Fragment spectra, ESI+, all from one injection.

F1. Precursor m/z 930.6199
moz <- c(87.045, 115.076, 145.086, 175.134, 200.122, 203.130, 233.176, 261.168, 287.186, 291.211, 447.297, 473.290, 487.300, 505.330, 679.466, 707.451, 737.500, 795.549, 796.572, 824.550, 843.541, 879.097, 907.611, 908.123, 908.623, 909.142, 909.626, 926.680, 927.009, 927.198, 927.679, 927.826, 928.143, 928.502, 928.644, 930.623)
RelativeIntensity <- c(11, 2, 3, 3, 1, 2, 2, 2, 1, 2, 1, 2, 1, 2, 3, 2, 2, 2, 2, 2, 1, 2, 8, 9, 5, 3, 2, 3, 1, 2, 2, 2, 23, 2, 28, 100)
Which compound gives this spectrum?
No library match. Formula: undetermined. By mass alone: 115.076 C6H11O2+, 87.045 C4H7O2+. It comes off at 9.7 min.

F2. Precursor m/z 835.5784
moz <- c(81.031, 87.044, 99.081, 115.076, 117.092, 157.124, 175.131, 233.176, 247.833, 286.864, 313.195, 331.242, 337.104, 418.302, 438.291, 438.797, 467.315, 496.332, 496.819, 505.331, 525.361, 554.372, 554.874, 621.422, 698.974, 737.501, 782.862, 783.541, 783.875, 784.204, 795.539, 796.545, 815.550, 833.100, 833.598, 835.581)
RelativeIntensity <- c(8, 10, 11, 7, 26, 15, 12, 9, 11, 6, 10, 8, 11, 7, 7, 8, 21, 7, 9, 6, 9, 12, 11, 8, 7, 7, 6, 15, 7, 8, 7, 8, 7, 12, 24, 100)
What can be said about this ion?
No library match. Formula: undetermined. By mass alone: 117.092 C6H13O2+, 115.076 C6H11O2+, 99.081 C6H11O+, 87.044 C4H7O2+. It comes off at 9.7 min.

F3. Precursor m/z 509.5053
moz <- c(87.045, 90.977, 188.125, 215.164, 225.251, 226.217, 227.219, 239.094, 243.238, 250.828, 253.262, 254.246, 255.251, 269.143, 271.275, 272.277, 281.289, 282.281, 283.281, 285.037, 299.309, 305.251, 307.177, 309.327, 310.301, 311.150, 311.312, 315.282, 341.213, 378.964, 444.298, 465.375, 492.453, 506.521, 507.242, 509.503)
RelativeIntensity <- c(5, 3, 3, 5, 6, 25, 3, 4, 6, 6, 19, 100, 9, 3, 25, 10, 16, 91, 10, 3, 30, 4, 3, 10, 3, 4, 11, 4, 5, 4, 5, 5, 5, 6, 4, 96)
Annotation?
Ion formula probably C32H65N2O2+. This scan alone may not settle the call. It comes off at 9.7 min.

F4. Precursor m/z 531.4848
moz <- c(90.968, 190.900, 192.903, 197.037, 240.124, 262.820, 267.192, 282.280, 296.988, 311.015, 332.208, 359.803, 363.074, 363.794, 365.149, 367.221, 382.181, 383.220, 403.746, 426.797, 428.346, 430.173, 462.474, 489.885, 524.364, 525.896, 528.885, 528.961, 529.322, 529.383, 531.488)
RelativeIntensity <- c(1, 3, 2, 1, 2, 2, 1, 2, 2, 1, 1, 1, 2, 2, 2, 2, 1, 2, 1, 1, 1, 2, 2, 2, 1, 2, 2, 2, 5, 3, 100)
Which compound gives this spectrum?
Composition C32H64N2NaO2+; not identified further. Another ion of the same compound would help confirm this. It comes off at 9.7 min.

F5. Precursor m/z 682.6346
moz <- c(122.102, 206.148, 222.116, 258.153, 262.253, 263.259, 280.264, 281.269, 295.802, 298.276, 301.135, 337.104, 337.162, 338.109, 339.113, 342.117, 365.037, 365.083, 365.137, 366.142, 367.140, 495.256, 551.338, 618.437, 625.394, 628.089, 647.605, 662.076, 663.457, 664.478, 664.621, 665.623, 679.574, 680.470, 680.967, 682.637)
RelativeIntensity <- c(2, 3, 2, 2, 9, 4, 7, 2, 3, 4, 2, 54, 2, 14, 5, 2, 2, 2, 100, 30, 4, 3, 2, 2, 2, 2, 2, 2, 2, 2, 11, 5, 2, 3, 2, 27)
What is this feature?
Composition C42H84NO5+; not identified further. It comes off at 9.8 min.

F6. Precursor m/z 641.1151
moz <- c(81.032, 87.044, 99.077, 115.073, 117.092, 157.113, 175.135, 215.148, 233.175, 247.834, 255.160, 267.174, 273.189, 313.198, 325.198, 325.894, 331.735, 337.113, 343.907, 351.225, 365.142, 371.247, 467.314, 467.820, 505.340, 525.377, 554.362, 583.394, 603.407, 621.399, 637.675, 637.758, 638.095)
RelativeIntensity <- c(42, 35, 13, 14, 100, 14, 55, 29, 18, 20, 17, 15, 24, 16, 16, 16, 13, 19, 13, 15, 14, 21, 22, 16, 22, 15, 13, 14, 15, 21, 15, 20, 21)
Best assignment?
Ion formula probably C30H25O16+. This scan alone may not settle the call. Some main peaks are unassigned, so the spectrum may be mixed. It comes off at 9.8 min.

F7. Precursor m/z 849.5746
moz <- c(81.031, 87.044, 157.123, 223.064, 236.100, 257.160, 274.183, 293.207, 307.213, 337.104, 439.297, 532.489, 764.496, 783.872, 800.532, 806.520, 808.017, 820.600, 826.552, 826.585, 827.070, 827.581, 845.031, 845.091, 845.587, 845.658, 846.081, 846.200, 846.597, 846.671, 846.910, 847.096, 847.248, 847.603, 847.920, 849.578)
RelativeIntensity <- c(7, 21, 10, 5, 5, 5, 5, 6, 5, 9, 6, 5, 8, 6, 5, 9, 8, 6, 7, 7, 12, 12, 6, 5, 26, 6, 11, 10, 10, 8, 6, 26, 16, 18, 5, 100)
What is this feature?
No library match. Formula: undetermined. By mass alone: 157.123 C9H17O2+, 87.044 C4H7O2+. It comes off at 9.8 min.

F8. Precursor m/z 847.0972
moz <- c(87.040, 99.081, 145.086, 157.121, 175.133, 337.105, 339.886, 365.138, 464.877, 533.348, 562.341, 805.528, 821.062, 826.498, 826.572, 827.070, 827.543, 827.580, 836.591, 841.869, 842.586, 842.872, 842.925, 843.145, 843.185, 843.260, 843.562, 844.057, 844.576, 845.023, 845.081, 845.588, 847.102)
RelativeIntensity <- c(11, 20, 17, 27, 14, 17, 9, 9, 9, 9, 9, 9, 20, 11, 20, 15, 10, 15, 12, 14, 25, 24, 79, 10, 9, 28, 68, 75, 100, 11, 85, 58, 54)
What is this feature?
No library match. Formula: undetermined. By mass alone: 145.086 C7H13O3+, 99.081 C6H11O+. It comes off at 9.8 min.

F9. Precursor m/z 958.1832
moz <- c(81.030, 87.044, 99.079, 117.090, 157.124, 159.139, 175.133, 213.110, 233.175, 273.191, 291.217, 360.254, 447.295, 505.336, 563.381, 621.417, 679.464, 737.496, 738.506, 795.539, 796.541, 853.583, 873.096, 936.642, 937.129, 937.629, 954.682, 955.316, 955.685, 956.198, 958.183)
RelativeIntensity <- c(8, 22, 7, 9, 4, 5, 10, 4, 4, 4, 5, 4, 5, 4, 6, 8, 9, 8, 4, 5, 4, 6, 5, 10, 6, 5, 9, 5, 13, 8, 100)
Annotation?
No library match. Formula: undetermined. By mass alone: 159.139 C9H19O2+, 87.044 C4H7O2+. It comes off at 9.8 min.

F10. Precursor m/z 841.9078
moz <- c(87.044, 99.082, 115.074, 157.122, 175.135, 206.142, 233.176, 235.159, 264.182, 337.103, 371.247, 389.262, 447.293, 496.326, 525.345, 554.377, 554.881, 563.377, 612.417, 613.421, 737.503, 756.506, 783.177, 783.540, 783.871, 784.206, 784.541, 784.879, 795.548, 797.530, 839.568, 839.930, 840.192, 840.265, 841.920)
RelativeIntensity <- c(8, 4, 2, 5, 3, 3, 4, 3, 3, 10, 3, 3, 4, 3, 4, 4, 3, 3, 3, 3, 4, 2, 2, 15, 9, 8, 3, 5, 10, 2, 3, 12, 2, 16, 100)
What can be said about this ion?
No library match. Formula: undetermined. By mass alone: 157.122 C9H17O2+, 87.044 C4H7O2+. It comes off at 9.8 min.

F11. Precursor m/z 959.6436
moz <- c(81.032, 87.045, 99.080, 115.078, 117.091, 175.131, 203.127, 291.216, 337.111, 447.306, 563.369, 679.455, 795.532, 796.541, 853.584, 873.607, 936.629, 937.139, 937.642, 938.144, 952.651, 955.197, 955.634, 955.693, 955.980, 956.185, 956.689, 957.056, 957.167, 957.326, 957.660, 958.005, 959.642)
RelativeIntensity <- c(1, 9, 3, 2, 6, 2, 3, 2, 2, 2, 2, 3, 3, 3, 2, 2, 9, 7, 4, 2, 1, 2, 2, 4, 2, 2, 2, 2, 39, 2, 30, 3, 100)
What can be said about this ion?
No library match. Formula: undetermined. By mass alone: 117.091 C6H13O2+, 87.045 C4H7O2+. It comes off at 9.8 min.

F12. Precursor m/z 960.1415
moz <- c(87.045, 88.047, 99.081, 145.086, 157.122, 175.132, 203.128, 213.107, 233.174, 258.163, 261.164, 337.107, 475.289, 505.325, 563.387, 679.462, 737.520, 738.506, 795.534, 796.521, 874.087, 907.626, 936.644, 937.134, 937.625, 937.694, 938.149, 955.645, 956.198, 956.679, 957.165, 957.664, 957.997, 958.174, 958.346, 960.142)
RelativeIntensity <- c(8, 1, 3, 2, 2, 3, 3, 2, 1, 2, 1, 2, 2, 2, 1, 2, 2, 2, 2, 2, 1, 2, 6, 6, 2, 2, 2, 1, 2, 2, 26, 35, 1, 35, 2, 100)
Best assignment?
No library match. Formula: undetermined. By mass alone: 157.122 C9H17O2+, 99.081 C6H11O+, 87.045 C4H7O2+. It comes off at 9.9 min.

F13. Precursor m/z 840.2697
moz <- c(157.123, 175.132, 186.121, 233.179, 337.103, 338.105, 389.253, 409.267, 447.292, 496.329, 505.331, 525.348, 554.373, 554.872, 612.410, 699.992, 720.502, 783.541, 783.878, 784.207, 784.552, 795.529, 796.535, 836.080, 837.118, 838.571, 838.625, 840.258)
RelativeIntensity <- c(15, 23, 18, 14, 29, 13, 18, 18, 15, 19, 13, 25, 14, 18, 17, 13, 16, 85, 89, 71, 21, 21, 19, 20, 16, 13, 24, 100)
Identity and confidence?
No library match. Formula: undetermined. Losses from the precursor: C4H8 to 784.207. By mass alone: 157.123 C9H17O2+. It comes off at 9.9 min.

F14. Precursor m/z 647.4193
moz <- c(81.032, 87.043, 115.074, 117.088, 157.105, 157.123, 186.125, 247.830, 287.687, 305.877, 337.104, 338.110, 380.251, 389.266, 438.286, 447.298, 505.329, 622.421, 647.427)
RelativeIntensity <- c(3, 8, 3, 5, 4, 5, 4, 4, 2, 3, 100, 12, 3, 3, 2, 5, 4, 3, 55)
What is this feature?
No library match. Formula: undetermined. By mass alone: 157.123 C9H17O2+, 87.043 C4H7O2+. It comes off at 9.9 min.

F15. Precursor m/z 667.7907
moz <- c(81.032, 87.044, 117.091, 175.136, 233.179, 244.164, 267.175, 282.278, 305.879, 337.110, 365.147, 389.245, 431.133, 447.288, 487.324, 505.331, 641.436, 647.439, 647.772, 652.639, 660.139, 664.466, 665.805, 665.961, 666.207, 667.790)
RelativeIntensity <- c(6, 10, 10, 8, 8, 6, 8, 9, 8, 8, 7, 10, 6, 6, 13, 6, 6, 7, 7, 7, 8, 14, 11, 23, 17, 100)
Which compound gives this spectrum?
Likely inorganic or metal-containing ion. This scan alone may not settle the call. It comes off at 9.9 min.

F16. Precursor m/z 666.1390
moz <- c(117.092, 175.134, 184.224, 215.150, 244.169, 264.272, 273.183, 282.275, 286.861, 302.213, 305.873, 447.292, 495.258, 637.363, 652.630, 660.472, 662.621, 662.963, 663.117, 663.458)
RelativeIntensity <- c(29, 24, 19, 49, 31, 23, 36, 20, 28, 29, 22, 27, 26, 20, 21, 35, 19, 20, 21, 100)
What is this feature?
Likely inorganic or metal-containing ion. This scan alone may not settle the call. It comes off at 9.9 min.

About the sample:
Mass spectrometer: maXis
Study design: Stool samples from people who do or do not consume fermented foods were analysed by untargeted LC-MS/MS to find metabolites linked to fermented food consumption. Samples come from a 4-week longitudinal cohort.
Run type: blank
Title: Danone fermentation study
MassIVE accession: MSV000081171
